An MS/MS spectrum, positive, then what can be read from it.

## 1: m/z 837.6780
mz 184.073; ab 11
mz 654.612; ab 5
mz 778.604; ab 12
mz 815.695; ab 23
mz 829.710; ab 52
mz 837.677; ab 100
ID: Tentative composition C47H95N2NaO6P+. Eluted at 8.8 min.

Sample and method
Run type: pooled QC
Project: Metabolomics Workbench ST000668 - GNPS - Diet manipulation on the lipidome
